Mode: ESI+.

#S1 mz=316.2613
91.0544 0.124 [C7H7+]
93.0703 0.124 [C7H9+]
95.0868 0.236
100.0751 0.149 [C5H10NO+]
107.0853 0.149 [C8H11+]
109.1016 0.155 [C8H13+]
114.0914 0.147 [C6H12NO+]
121.1009 0.253 [C9H13+ (C12H21NO lost)]
131.0845 0.207 [C10H11+ (C11H23NO lost)]
135.1157 0.305 [C10H15+ (C11H19NO lost)]
161.1307 0.328 [C12H17+ (C9H17NO lost)]
171.1200 0.126
173.1326 0.210 [C13H17+ (C8H17NO lost)]
180.1367 0.256 [C11H18NO+ (C10H16 lost)]
187.1462 0.170 [C14H19+ (C7H15NO lost)]
189.1242 0.124
215.1464 0.207
243.2071 0.164 [C18H27+ (C3H7NO lost)]
260.1978 0.167 [C17H26NO+ (C4H8 lost)]
285.2216 0.155 [C20H29O+ (CH5N lost)]
314.3415 0.198
316.2627 1.000 [C21H34NO+ precursor]
-> Ion formula probably C21H34NO+. This scan alone may not settle the call. tR 8.8 min.

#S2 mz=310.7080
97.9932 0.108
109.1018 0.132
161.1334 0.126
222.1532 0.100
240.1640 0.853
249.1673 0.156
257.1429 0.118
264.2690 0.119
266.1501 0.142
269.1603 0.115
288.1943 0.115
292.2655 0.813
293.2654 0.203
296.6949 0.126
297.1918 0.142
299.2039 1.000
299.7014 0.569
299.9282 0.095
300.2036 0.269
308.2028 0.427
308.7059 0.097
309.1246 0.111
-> Small ions: 109.1018 C8H13+. No formula scored well. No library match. tR 8.6 min.

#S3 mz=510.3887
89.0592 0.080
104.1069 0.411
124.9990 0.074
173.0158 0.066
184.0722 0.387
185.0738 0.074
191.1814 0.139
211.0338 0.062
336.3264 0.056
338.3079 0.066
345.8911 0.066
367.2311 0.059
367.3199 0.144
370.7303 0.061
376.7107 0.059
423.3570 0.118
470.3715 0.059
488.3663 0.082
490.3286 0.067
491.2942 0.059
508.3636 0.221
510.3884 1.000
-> Likely formula C26H56NO6P ([M+H]+, ion C26H57NO6P+). tR 8.8 min.

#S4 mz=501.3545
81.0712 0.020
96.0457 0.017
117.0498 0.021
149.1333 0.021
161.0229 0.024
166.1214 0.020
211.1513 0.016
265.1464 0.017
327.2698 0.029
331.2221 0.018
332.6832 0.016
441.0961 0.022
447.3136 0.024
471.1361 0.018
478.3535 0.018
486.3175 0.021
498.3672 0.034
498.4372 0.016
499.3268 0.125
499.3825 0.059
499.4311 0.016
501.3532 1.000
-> Ion formula probably C29H50NaO5+. This ion alone may not settle the call. tR 8.8 min.

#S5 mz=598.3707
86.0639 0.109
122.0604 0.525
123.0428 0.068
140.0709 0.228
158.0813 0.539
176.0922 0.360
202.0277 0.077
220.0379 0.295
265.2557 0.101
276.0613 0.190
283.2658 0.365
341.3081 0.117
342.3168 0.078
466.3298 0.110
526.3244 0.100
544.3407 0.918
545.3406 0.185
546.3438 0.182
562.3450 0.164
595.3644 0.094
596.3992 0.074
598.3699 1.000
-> Losses from the precursor: 2 H2O to 562.3450, 3 H2O to 544.3407, C5H8O4 to 466.3298. Formula candidates: C35H52NO7+ (score 0.23, explains 80%). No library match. tR 8.6 min.

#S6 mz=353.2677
79.0561 0.134
81.0704 0.227 [C6H9+]
95.0892 0.120
121.0990 0.308 [C9H13+]
123.0445 0.130 [C7H7O2+]
123.1150 0.257 [C9H15+]
133.0988 0.137
135.1154 0.373 [C10H15+]
145.0958 0.132
149.1320 0.192 [C11H17+]
159.1131 0.164
175.1454 0.118
201.1631 0.120
243.2113 0.419 [C18H27+ (C3H10O4 lost)]
261.2206 0.750 [C18H29O+ (C3H8O3 lost)]
262.2253 0.188
279.0522 0.116
279.2305 0.190 [C18H31O2+ (C3H6O2 lost)]
305.2096 0.213 [C19H29O3+ (C2H8O lost)]
351.2515 0.164
351.3333 0.400
353.2635 1.000 [C21H37O4+ precursor]
-> Likely the lipid MG 18:3 (C21H36O4, [M+H]+). tR 8.6 min.

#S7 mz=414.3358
88.1127 0.477 [C5H14N+]
93.0707 0.119 [C7H9+]
105.0695 0.106 [C8H9+]
119.0856 0.133 [C9H11+]
129.0673 0.182
131.0842 0.097 [C10H11+]
145.1005 0.203 [C11H13+]
149.0942 0.091 [C10H13O+]
157.1001 0.095 [C12H13+]
170.1533 0.235 [C10H20NO+]
173.1309 0.112 [C13H17+]
175.1457 0.138 [C13H19+]
183.1139 0.108
184.1256 0.131
185.1310 0.085 [C14H17+]
210.1840 0.102 [C13H24NO+]
222.1841 0.089 [C14H24NO+ (C13H20O lost)]
285.2179 0.110 [C20H29O+ (C7H15NO lost)]
291.2074 0.123
399.3307 0.159
412.3672 0.123
414.3373 1.000 [C27H44NO2+ precursor]
-> Ion formula probably C27H44NO2+. This scan alone may not settle the call. tR 8.7 min.

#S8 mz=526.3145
86.0966 0.028
88.0400 0.139 [C3H6NO2+]
98.9858 0.049
106.0495 0.140 [C3H8NO3+]
124.9985 0.033
155.0104 0.105
173.0192 0.081 [C3H10O6P+]
184.0726 0.725 [C5H15NO4P+]
185.0810 0.030
260.0521 0.044
267.2665 0.034
341.3042 1.000 [C21H41O3+ (C3H8NO6P lost)]
342.3051 0.248
343.3077 0.044
354.3000 0.108 [C21H40NO3+ (C3H9O6P lost)]
421.2712 0.151 [C21H42O6P+ (C3H7NO3 lost)]
422.2734 0.058
508.3009 0.140 [C24H47NO8P+ (H2O lost)]
509.3073 0.042
524.3717 0.322
526.3145 0.269 [C24H49NO9P+ precursor]
-> A weak lead: LPS 18:0, C24H48NO9P, [M+H]+. tR 8.4 min.

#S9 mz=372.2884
79.0536 0.340 [C6H7+]
91.0544 0.487 [C7H7+]
93.0708 0.461 [C7H9+]
95.0868 0.702
117.0702 0.597 [C9H9+]
121.1005 0.749 [C9H13+]
131.0873 0.628
135.0805 0.366 [C9H11O+]
135.1179 0.519
145.1027 0.675
147.1153 0.278 [C11H15+]
157.0989 0.366 [C12H13+]
159.1180 0.288
163.1461 0.529 [C12H19+]
173.1301 0.435 [C13H17+ (C11H21NO2 lost)]
187.1124 0.272 [C13H15O+ (C11H23NO lost)]
199.1444 0.304
213.1602 0.555
215.1410 0.267 [C15H19O+ (C9H19NO lost)]
311.2328 0.278 [C22H31O+ (C2H7NO lost)]
370.3392 0.325
372.2840 1.000 [C24H38NO2+ precursor]
-> Ion formula probably C24H38NO2+. tR 8.6 min.

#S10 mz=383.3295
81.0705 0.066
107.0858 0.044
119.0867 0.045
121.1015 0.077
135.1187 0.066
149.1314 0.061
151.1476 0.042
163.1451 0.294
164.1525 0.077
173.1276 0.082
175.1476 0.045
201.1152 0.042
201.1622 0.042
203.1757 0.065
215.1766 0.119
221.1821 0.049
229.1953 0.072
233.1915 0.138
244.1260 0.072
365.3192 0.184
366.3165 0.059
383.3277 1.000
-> Ion formula probably C27H43O+. tR 8.7 min.

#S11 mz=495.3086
81.0717 0.083
95.0863 0.090 [C7H11+]
98.9861 0.289
109.1029 0.089
116.9944 0.047
123.1148 0.052 [C9H15+]
124.0385 0.042
136.9948 0.042
155.0100 1.000 [C3H8O5P+]
173.0191 0.458 [C3H10O6P+]
184.0756 0.063
229.0193 0.053
229.0466 0.756
230.0509 0.049
247.0523 0.205
305.2886 0.057
323.2936 0.043 [C21H39O2+ (C3H9O6P lost)]
327.2881 0.091 [C20H39O3+ (C4H9O5P lost)]
353.3171 0.075
493.2817 0.094
493.3160 0.069
495.3092 0.663 [C24H48O8P+ precursor]
-> Likely the lipid LPG O-18:2 (C24H47O8P, [M+H]+). tR 8.5 min.

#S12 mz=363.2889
83.0866 0.111 [C6H11+]
111.0401 0.073
123.0444 0.699 [C7H7O2+]
124.0471 0.113
137.0594 0.255 [C8H9O2+]
146.0669 0.048
149.0577 0.273 [C9H9O2+]
163.0745 0.351 [C10H11O2+]
164.0785 0.096
177.0920 0.078
239.1428 0.051
263.1889 0.051
283.2081 0.048
289.2205 0.066
320.2277 0.060
322.1951 0.050
332.2634 0.053
345.2760 1.000 [C23H37O2+ (H2O lost)]
345.3297 0.103
346.2785 0.109
361.1960 0.066
363.2887 0.715 [C23H39O3+ precursor]
-> Likely formula C23H38O3 ([M+H]+, ion C23H39O3+). tR 8.5 min.
Structure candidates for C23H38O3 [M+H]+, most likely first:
  2-[(Z,2R)-2-hydroxyheptadec-8-enyl]benzene-1,4-diol, CCCCCCCCC=CCCCCCC(O)Cc1cc(O)ccc1O (8%)
  Hansfordiol E, CC(O)CCCCCCC=CCCCCCCCc1cc(O)cc(O)c1 (5%)
  not listed (87%)

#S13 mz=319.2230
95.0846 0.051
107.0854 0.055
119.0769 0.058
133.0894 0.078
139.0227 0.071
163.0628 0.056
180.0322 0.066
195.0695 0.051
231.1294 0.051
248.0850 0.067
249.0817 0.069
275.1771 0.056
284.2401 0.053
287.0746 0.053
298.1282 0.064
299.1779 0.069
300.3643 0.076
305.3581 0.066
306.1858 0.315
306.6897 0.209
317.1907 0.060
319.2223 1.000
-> Ion formula probably C20H31O3+. This scan alone may not settle the call. tR 8.4 min.

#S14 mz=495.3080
95.0860 0.063 [C7H11+]
97.1006 0.030
98.9848 0.181 [H4O4P+]
109.0997 0.036
121.0991 0.046 [C9H13+]
123.1168 0.052 [C9H15+]
140.0675 0.084
155.0096 1.000 [C3H8O5P+]
173.0197 0.309 [C3H10O6P+]
174.0214 0.034
229.0450 0.378 [C6H14O7P+]
230.0466 0.049
245.0364 0.045
247.0704 0.041 [C10H16O5P+]
249.2566 0.035
327.2851 0.032
339.2834 0.031
421.2700 0.074 [C21H42O6P+ (C3H6O2 lost)]
455.3582 0.039
492.2797 0.048
493.2865 0.032
495.3099 0.735 [C24H48O8P+ precursor]
-> Likely the lipid LPG O-18:2 (C24H47O8P, [M+H]+). tR 8.5 min.

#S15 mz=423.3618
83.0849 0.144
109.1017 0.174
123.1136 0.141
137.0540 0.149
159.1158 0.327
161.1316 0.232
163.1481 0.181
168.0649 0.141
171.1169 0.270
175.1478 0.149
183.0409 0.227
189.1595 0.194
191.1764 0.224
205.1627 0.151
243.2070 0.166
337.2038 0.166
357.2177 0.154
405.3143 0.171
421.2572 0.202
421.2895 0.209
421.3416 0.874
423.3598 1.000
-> The ion is C30H47O+. This scan alone may not settle the call. Much of the strong signal is not assigned to this ion. tR 8.9 min.

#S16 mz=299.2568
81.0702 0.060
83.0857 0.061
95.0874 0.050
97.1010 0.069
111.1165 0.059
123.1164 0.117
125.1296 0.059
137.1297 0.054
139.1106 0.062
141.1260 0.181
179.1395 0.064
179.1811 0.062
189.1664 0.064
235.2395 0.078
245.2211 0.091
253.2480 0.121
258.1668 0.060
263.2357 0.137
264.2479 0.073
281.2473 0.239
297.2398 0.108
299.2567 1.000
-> Losses from the precursor: H2O to 281.2473, 2 H2O to 263.2357, CH2O2 + H2O to 235.2395. Formula candidates: C18H35O3+ (score 0.91, explains 59%). If C18H35O3+: peaks explained: 281.2473 C18H33O2+, 263.2357 C18H31O+, 235.2395 C17H31+, 141.1260 C9H17O+, 139.1106 C9H15O+, 123.1164 C9H15+, 111.1165 C8H15+, 97.1010 C7H13+, 83.0857 C6H11+, 81.0702 C6H9+. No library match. tR 8.9 min.

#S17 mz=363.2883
83.0858 0.137 [C6H11+]
111.1136 0.168
118.0616 0.144
123.0440 1.000 [C7H7O2+]
137.0613 0.137
149.0585 0.423 [C9H9O2+]
163.0750 0.282 [C10H11O2+]
169.0670 0.113
187.0527 0.117
196.1082 0.148
214.1030 0.127
236.1384 0.086
249.1521 0.093
285.1682 0.089
318.1289 0.100
329.1441 0.113
335.2060 0.089
345.2776 0.804 [C23H37O2+ (H2O lost)]
345.3270 0.107
346.2855 0.278
361.2011 0.113
361.2328 0.155
-> Ion formula probably C23H39O3+. tR 8.5 min.
Structure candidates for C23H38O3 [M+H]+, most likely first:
  2-[(Z,2R)-2-hydroxyheptadec-8-enyl]benzene-1,4-diol, CCCCCCCCC=CCCCCCC(O)Cc1cc(O)ccc1O (14%)
  5-[(Z,11S)-11-hydroxyheptadec-8-enyl]benzene-1,3-diol, CCCCCCC(O)CC=CCCCCCCCc1cc(O)cc(O)c1 (9%)
  6-hydroxyhexadecyl benzoate, CCCCCCCCCCC(O)CCCCCOC(=O)c1ccccc1 (9%)
  Hansfordiol E, CC(O)CCCCCCC=CCCCCCCCc1cc(O)cc(O)c1 (6%)
  Hansfordiol G, CCC(O)CCCCCC=CCCCCCCCc1cc(O)cc(O)c1 (6%)
  not listed (56%)

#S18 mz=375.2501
80.0583 0.019
93.0699 0.025 [C7H9+]
109.1007 0.031 [C8H13+]
119.0845 0.025 [C9H11+]
121.1008 0.017 [C9H13+]
131.0853 0.036 [C10H11+]
135.1176 0.029 [C10H15+]
143.0842 0.019 [C11H11+]
157.0995 0.030
160.1154 0.027
163.0841 0.018
167.0809 0.018
184.1220 0.026
187.1453 0.026
196.1331 0.020
267.2093 0.045
291.2222 0.017
335.1883 0.026
337.2375 0.020 [C20H33O4+ (CH3Na lost)]
357.2611 0.016
373.2857 0.019
375.2482 1.000 [C21H36NaO4+ precursor]
-> Ion formula probably C21H36NaO4+. This ion alone may not settle the call. tR 8.6 min.

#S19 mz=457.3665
95.0871 0.058
121.1010 0.061 [C9H13+]
123.1155 0.077 [C9H15+]
133.1010 0.061 [C10H13+]
135.1152 0.091 [C10H15+]
159.1174 0.055 [C12H15+]
161.1298 0.063
163.1499 0.074
173.1297 0.079
175.1449 0.082
189.1619 0.078 [C14H21+]
203.1786 0.131 [C15H23+]
215.1796 0.098 [C16H23+]
221.1891 0.070 [C15H25O+]
261.1799 0.081
409.3445 0.062 [C29H45O+ (CH4O2 lost)]
421.3466 0.088 [C30H45O+ (2 H2O lost)]
437.3398 0.198
438.3405 0.058
439.3536 0.079 [C30H47O2+ (H2O lost)]
455.3518 0.334
457.3694 1.000 [C30H49O3+ precursor]
-> The ion is C30H49O3+. tR 8.5 min.
Structure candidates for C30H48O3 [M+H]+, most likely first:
  Oleanolic acid, CC1(C)CCC2(C(=O)O)CCC3(C)C(=CCC4C5(C)CCC(O)C(C)(C)C5CCC43C)C2C1 (10%)
  not listed (90%)

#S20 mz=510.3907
86.0991 0.186
95.0935 0.059
104.1076 0.854 [C5H14NO+]
105.1111 0.082
124.9998 0.372 [C2H6O4P+]
135.1163 0.079 [C10H15+]
181.0213 0.142
184.0727 0.544 [C5H15NO4P+]
185.0821 0.098
191.1113 0.061
193.1619 0.056
240.0973 0.167 [C8H19NO5P+]
246.1538 0.054
255.2108 0.053 [C19H27+]
306.1766 0.054
322.2723 0.057
336.3194 0.064
341.3033 0.060 [C21H41O3+ (C5H16NO3P lost)]
424.3541 0.056 [C22H51NO4P+ (C4H6O2 lost)]
455.3395 0.076
508.3775 1.000
510.3863 0.999 [C26H57NO6P+ precursor]
-> The ion is C26H57NO6P+. tR 8.8 min.

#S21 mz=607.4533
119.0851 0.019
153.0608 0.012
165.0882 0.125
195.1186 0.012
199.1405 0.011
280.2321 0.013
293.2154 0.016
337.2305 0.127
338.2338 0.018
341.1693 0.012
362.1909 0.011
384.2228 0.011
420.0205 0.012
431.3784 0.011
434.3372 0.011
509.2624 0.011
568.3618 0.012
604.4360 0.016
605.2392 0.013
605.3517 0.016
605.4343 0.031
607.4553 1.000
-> Ion formula probably C36H63O7+. This scan alone may not settle the call. tR 8.9 min.

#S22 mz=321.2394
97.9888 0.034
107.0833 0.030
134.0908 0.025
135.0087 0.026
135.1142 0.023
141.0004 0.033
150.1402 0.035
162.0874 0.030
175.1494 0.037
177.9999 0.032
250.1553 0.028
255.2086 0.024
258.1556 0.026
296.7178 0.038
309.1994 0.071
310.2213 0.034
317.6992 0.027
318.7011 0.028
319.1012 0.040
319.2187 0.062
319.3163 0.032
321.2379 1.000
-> Ion formula probably C20H33O3+. This scan alone may not settle the call. tR 8.9 min.

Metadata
Organism or sample type: Mus musculus
Mass spectrometer: maXis
Study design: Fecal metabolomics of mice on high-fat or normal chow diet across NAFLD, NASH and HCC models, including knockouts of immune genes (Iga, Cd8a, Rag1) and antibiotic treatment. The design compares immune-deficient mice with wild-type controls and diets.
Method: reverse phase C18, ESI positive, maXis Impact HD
Time: 2 months
Strain: C57Bl/6
Material: feces
Treatment: normal chow diet
Extract: ethanol-water (9:1)
Antibiotics: none
Data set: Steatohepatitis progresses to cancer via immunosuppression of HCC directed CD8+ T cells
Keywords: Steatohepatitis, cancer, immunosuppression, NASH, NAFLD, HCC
